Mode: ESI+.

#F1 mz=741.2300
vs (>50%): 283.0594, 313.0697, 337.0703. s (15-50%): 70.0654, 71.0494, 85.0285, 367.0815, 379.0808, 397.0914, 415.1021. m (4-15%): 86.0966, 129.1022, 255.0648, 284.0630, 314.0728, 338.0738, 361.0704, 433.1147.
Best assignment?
By mass alone: 86.0966 C5H12N+, 85.0285 C4H5O2+, 71.0494 C4H7O+, 70.0654 C4H8N+. Often a marker: 70.0654 (proline immonium); isomers are possible. Formula: undetermined. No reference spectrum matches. Observed at 131 s.

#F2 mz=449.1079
vs (>50%): 185.0808 [C9H13O4+], 286.0786, 287.0542 [C15H11O6+]. s (15-50%): 285.0752 [C16H13O5+], 287.0817, 288.0573. m (4-15%): 70.0654, 86.0965, 153.0546 [C8H9O3+]. w (<4%): 72.0811, 85.0286, 127.0392, 271.0553, 299.0533, 329.0660.
Annotation?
Tentative composition C21H21O11+. Likely class: Flavonoids. Estimated probability 0.84. Observed at 134 s.

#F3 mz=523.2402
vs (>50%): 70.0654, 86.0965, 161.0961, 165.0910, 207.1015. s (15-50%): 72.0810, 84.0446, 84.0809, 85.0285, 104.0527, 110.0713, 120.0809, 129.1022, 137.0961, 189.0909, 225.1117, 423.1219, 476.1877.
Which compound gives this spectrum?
By mass alone: 120.0809 C8H10N+, 86.0965 C5H12N+, 85.0285 C4H5O2+, 84.0809 C5H10N+, 84.0446 C4H6NO+, 72.0810 C4H10N+, 70.0654 C4H8N+. Often a marker: 120.0809 (phenylalanine immonium), 86.0965 (leucine or isoleucine immonium), 84.0809 (lysine or pipecolate immonium); isomers are possible. Formula: undetermined. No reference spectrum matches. Observed at 146 s.

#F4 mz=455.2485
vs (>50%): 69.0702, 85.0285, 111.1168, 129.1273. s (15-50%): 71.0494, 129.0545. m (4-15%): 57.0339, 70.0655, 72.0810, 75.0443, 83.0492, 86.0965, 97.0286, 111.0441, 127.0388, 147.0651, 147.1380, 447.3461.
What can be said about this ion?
By mass alone: 147.1380 C8H19O2+, 111.1168 C8H15+, 97.0286 C5H5O2+, 86.0965 C5H12N+, 85.0285 C4H5O2+, 75.0443 C3H7O2+, 72.0810 C4H10N+, 71.0494 C4H7O+, 70.0655 C4H8N+, 69.0702 C5H9+, 57.0339 C3H5O+. Formula: undetermined. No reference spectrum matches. Observed at 149 s.

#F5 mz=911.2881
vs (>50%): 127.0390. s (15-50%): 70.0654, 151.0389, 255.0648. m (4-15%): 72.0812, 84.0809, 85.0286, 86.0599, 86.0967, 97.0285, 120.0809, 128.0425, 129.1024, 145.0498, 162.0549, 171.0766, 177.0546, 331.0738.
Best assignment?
By mass alone: 129.1024 C6H13N2O+, 120.0809 C8H10N+, 97.0285 C5H5O2+, 86.0967 C5H12N+, 86.0599 C4H8NO+, 85.0286 C4H5O2+, 84.0809 C5H10N+, 72.0812 C4H10N+, 70.0654 C4H8N+. Often a marker: 70.0654 (proline immonium); isomers are possible. Formula: undetermined. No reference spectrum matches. Observed at 154 s.

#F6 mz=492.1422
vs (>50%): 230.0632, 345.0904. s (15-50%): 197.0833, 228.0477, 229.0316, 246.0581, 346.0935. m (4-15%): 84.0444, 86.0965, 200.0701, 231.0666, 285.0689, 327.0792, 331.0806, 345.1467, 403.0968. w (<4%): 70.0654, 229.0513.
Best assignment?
By mass alone: 86.0965 C5H12N+, 84.0444 C4H6NO+. Formula: undetermined. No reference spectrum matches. Observed at 158 s.

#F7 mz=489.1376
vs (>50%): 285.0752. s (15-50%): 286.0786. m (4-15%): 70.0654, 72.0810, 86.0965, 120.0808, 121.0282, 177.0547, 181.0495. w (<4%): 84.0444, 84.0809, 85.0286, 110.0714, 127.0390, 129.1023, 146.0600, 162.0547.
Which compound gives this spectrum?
By mass alone: 86.0965 C5H12N+, 70.0654 C4H8N+. Formula: undetermined. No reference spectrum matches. Observed at 159 s.

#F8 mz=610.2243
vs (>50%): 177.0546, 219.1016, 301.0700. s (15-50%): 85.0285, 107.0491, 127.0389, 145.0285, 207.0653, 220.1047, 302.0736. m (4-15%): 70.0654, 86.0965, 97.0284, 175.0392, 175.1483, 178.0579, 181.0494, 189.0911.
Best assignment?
By mass alone: 86.0965 C5H12N+, 85.0285 C4H5O2+, 70.0654 C4H8N+. Candidate ion formulas, none certain: C27H36N3O13+ (score 0.12, explains 100%). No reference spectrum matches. Observed at 160 s.

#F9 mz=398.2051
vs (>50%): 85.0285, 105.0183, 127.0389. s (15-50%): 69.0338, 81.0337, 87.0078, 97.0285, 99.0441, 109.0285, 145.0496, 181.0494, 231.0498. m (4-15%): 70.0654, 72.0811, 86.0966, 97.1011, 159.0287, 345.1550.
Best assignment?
By mass alone: 105.0183 C3H5O4+, 97.1011 C7H13+, 87.0078 C3H3O3+, 86.0966 C5H12N+, 85.0285 C4H5O2+, 81.0337 C5H5O+, 72.0811 C4H10N+, 70.0654 C4H8N+, 69.0338 C4H5O+. Formula: undetermined. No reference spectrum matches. Observed at 164 s.

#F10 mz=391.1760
vs (>50%): 149.0234 [C8H5O3+], 159.0917 [C10H11N2+], 181.0495, 245.0919 [C13H13N2O3+]. s (15-50%): 86.0965 [C5H12N+], 120.0808 [C8H10N+], 130.0652 [C9H8N+], 132.0806 [C9H10N+], 170.0602 [C11H8NO+], 188.0705 [C11H10NO2+]. m (4-15%): 70.0655 [C4H8N+], 71.0857 [C5H11+], 144.0805 [C10H10N+], 160.0955, 182.0531, 217.0970 [C12H13N2O2+], 246.0945, 374.1509 [C22H20N3O3+ loss of NH3].
Which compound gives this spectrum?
Likely H-trp-trp-oh, NC(Cc1c[nH]c2ccccc12)C(=O)NC(Cc1c[nH]c2ccccc12)C(=O)O or a close isomer (C22H22N4O3, [M+H]+). Likely class: Carboxylic acids and derivatives. Estimated probability 0.85. Observed at 164 s.
Structure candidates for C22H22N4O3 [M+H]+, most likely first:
0.85 H-trp-trp-oh, NC(Cc1c[nH]c2ccccc12)C(=O)NC(Cc1c[nH]c2ccccc12)C(=O)O
0.15 not listed

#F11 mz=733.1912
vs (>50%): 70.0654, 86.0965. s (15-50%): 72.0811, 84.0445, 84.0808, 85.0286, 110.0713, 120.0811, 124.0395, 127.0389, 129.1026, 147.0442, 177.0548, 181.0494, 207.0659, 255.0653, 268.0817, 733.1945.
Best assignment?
By mass alone: 129.1026 C6H13N2O+, 124.0395 C6H6NO2+, 120.0811 C8H10N+, 86.0965 C5H12N+, 85.0286 C4H5O2+, 84.0808 C5H10N+, 84.0445 C4H6NO+, 72.0811 C4H10N+, 70.0654 C4H8N+. Often a marker: 120.0811 (phenylalanine immonium), 86.0965 (leucine or isoleucine immonium), 84.0808 (lysine or pipecolate immonium); isomers are possible. Formula: undetermined. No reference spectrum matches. Observed at 165 s.

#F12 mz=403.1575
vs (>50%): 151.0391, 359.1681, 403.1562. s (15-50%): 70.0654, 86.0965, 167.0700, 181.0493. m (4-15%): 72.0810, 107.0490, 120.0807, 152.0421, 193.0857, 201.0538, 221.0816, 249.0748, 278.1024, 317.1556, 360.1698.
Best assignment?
Losses from the precursor: CO2 to 359.1681. By mass alone: 120.0807 C8H10N+, 86.0965 C5H12N+, 72.0810 C4H10N+, 70.0654 C4H8N+. Often a marker: 86.0965 (leucine or isoleucine immonium), 70.0654 (proline immonium); isomers are possible. Formula: undetermined. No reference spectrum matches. Observed at 166 s.

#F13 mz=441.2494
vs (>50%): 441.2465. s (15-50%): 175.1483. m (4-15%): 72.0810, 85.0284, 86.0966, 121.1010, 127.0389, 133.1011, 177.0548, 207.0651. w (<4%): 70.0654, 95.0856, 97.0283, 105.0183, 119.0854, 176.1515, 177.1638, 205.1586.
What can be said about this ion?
By mass alone: 133.1011 C10H13+, 121.1010 C9H13+, 119.0854 C9H11+, 105.0183 C3H5O4+, 95.0856 C7H11+, 86.0966 C5H12N+, 85.0284 C4H5O2+, 72.0810 C4H10N+, 70.0654 C4H8N+. Candidate ion formulas, none certain: C24H33N4O4+ (score 0.21, explains 100%). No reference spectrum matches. Observed at 168 s.

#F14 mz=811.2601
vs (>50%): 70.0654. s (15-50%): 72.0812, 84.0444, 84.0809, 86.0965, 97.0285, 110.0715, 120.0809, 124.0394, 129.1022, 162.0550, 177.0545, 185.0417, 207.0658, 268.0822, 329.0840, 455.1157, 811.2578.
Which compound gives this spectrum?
By mass alone: 120.0809 C8H10N+, 86.0965 C5H12N+, 84.0809 C5H10N+, 84.0444 C4H6NO+, 72.0812 C4H10N+, 70.0654 C4H8N+. Often a marker: 120.0809 (phenylalanine immonium), 86.0965 (leucine or isoleucine immonium), 84.0809 (lysine or pipecolate immonium); isomers are possible. Formula: undetermined. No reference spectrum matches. Observed at 171 s.

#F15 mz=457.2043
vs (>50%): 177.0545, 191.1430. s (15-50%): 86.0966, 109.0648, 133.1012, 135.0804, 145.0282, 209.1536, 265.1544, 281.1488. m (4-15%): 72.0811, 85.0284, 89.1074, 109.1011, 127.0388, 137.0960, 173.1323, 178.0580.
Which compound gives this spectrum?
By mass alone: 173.1323 C13H17+, 133.1012 C10H13+, 109.1011 C8H13+, 89.1074 C4H13N2+, 86.0966 C5H12N+, 85.0284 C4H5O2+, 72.0811 C4H10N+. Often a marker: 86.0966 (leucine or isoleucine immonium); isomers are possible. Formula: undetermined. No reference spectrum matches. Observed at 174 s.

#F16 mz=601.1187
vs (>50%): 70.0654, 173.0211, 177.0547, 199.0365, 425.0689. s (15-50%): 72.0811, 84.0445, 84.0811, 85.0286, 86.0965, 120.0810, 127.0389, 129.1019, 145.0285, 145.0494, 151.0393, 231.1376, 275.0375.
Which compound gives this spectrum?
By mass alone: 120.0810 C8H10N+, 86.0965 C5H12N+, 85.0286 C4H5O2+, 84.0811 C5H10N+, 84.0445 C4H6NO+, 72.0811 C4H10N+, 70.0654 C4H8N+. Often a marker: 120.0810 (phenylalanine immonium), 86.0965 (leucine or isoleucine immonium), 84.0811 (lysine or pipecolate immonium); isomers are possible. Formula: undetermined. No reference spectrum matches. Observed at 177 s.

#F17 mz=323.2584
vs (>50%): 95.0491 [C6H7O+], 109.0648 [C7H9O+], 147.0440, 177.0546. s (15-50%): 69.0701 [C5H9+], 81.0701 [C6H9+], 95.0856 [C7H11+], 107.0856 [C8H11+], 109.1012 [C8H13+], 121.1011 [C9H13+], 123.1166 [C9H15+], 135.0803 [C9H11O+], 145.0288, 167.1061 [C10H15O2+], 179.1059 [C11H15O2+]. m (4-15%): 93.0700 [C7H9+], 151.1115 [C10H15O+], 160.0759.
What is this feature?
The ion is C20H35O3+. Estimated probability 1.00. Observed at 178 s.

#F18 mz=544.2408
vs (>50%): 255.0649 [C15H11O4+]. s (15-50%): 86.0965, 245.1170 [C15H17O3+], 273.1118 [C16H17O4+], 273.1481 [C17H21O3+], 291.1223 [C16H19O5+], 301.1425 [C18H21O4+], 319.1530 [C18H23O5+], 347.1491 [C19H23O6+], 365.1591 [C19H25O7+]. m (4-15%): 70.0654, 85.0285 [C4H5O2+], 97.0285 [C5H5O2+], 120.0806, 177.0547 [C10H9O3+], 274.1513, 302.1471, 366.1637.
What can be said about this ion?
Tentative composition C25H38NO12+. Estimated probability 0.69. Observed at 179 s.

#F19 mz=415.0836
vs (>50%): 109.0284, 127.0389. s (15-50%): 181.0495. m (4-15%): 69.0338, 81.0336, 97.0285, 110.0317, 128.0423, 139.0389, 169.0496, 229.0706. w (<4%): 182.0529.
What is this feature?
By mass alone: 81.0336 C5H5O+, 69.0338 C4H5O+. Candidate ion formulas, none certain: C12H19N2O14+ (score 0.29, explains 95%). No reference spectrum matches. Observed at 180 s.

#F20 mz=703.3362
vs (>50%): 177.0547 [C10H9O3+]. s (15-50%): 70.0654 [C4H8N+], 72.0810 [C4H10N+], 86.0965 [C5H12N+], 120.0806 [C8H10N+], 145.0286 [C9H5O2+], 162.0547 [C9H8NO2+], 181.0495 [C9H9O4+], 325.1074, 439.1859. m (4-15%): 84.0810 [C5H10N+], 85.0285 [C4H5O2+], 97.0282 [C5H5O2+], 109.0283 [C6H5O2+], 124.0392 [C6H6NO2+], 127.0390 [C6H7O3+], 129.1022 [C6H13N2O+], 351.0861.
Annotation?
C39H43N8O5+; most likely C39H42N8O5 as [M+H]+. No structure assigned. Estimated probability 0.76. Observed at 181 s.
Structure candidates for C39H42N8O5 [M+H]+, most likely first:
0.17 C=CCn1c(=O)c2cnc(Nc3ccc(N4CCN(C)CC4)cc3)nc2n1-c1ccc2c(n1)C(CC)(OC(=O)C=Cc1ccc(O)c(OC)c1)CC2 (in silico)
0.83 not listed

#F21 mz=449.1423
vs (>50%): 140.0681, 223.0602 [C11H11O5+]. s (15-50%): 181.0495 [C9H9O4+], 208.0729 [C11H12O4+•], 225.0759 [C11H13O5+], 226.0835 [C11H14O5+•]. m (4-15%): 70.0655, 74.0968, 137.0597 [C8H9O2+], 153.0547 [C8H9O3+], 163.0391 [C9H7O3+], 165.0547 [C9H9O3+], 177.0551 [C10H9O3+], 180.0779, 193.0495 [C10H9O4+], 195.0651 [C10H11O4+], 207.0651 [C11H11O4+], 224.0640.
What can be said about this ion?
C22H25O10+; most likely C22H24O10 as [M+H]+. No structure assigned. Likely class: Organooxygen compounds. Estimated probability 0.91. Observed at 183 s.
Structure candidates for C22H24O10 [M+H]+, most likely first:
0.12 COc1cc(C(=O)C(CO)Oc2c(OC)cc(C=CC(=O)O)cc2OC)cc(OC)c1O (in silico)
0.88 not listed

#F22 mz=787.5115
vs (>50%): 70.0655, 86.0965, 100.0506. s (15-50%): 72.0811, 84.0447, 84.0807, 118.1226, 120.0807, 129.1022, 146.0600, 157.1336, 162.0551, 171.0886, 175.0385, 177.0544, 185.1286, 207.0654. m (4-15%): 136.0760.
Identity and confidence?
By mass alone: 136.0760 C8H10NO+, 120.0807 C8H10N+, 118.1226 C6H16NO+, 86.0965 C5H12N+, 84.0807 C5H10N+, 84.0447 C4H6NO+, 72.0811 C4H10N+, 70.0655 C4H8N+. Often a marker: 120.0807 (phenylalanine immonium), 86.0965 (leucine or isoleucine immonium), 84.0807 (lysine or pipecolate immonium); isomers are possible. Formula: undetermined. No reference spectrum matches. Observed at 196 s.

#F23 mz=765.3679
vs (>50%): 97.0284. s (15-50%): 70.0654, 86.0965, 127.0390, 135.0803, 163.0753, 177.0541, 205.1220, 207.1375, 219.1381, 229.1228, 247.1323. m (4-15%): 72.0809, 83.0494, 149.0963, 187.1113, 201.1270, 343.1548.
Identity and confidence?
By mass alone: 149.0963 C10H13O+, 86.0965 C5H12N+, 83.0494 C5H7O+, 72.0809 C4H10N+, 70.0654 C4H8N+. Often a marker: 86.0965 (leucine or isoleucine immonium), 70.0654 (proline immonium); isomers are possible. Formula: undetermined. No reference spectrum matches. Observed at 205 s.

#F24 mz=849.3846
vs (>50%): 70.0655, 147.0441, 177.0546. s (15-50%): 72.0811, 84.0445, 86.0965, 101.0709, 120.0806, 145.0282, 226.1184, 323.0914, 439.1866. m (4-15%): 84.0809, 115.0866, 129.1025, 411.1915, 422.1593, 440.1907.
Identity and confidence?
By mass alone: 129.1025 C6H13N2O+, 120.0806 C8H10N+, 115.0866 C5H11N2O+, 101.0709 C4H9N2O+, 86.0965 C5H12N+, 84.0809 C5H10N+, 84.0445 C4H6NO+, 72.0811 C4H10N+, 70.0655 C4H8N+. Often a marker: 120.0806 (phenylalanine immonium), 86.0965 (leucine or isoleucine immonium), 84.0445 (glutamate or glutamine fragment); isomers are possible. Formula: undetermined. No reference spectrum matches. Observed at 210 s.

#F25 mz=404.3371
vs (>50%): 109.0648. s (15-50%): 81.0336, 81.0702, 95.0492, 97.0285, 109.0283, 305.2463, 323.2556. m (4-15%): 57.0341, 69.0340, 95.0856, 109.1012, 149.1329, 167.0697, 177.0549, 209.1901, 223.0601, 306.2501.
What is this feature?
Candidate ion formulas, none certain: C22H46NO5+ (score 0.72, explains 83%). The first would be C22H42O5 as [M+NH4]+. Assuming C22H46NO5+: fragment formulas: 305.2463 C20H33O2+, 209.1901 C14H25O+, 167.0697 C9H11O3+, 149.1329 C11H17+, 109.1012 C8H13+, 109.0648 C7H9O+, 109.0283 C6H5O2+, 97.0285 C5H5O2+, 95.0856 C7H11+, 95.0492 C6H7O+, 81.0702 C6H9+, 81.0336 C5H5O+, 69.0340 C4H5O+, 57.0341 C3H5O+. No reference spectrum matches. Observed at 220 s.

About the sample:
Source: Mus musculus
Acquired on: Q Exactive
Preparation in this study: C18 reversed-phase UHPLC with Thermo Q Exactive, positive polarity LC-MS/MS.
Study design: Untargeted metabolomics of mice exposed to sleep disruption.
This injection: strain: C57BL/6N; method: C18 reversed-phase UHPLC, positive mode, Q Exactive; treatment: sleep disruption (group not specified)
Study: ONR MouseStudy
Repository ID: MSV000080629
